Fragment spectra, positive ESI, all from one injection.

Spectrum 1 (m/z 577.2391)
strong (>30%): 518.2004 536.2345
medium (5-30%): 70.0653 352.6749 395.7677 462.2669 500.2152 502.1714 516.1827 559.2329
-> Fragments with one fitting formula: 70.0653 C4H8N+. RT 356 s.

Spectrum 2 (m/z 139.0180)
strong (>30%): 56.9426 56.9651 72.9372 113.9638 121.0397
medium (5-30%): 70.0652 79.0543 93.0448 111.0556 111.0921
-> Reads as inorganic or metal-containing ion. Estimated probability 0.80. RT 356 s.

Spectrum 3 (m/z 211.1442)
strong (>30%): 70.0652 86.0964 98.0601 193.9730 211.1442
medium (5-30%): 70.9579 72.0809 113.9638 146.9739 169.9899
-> Likely Cyclo(proline-leucine), CC(C)CC1NC(=O)C2CCCN2C1=O or a close isomer (C11H18N2O2, [M+H]+). Class: Carboxylic acids and derivatives. Estimated probability 0.84. RT 358 s.
Peak formulas, by exact mass: 70.0652 = C4H8N+ (loss of C7H11NO2); 72.0809 = C4H10N+ (loss of C7H9NO2); 86.0964 = C5H12N+ (loss of C6H7NO2); 98.0601 = C5H8NO+ (loss of C6H11NO); 211.1442 = C11H19N2O2+ precursor
Possible structures for C11H18N2O2 [M+H]+ (probability): 0.39 Cyclo(proline-leucine), CC(C)CC1NC(=O)C2CCCN2C1=O; 0.61 none of these

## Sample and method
Source: Mus musculus
MS platform: Q Exactive
Setting: ileum
Health: healthy
Time: 89 days post infection
Distance from anus: 10 cm
Method: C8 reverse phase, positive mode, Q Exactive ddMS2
Material: small intestine tissue
Treatment: uninfected control
Study: Mice GIMap Small-Intestine Positive
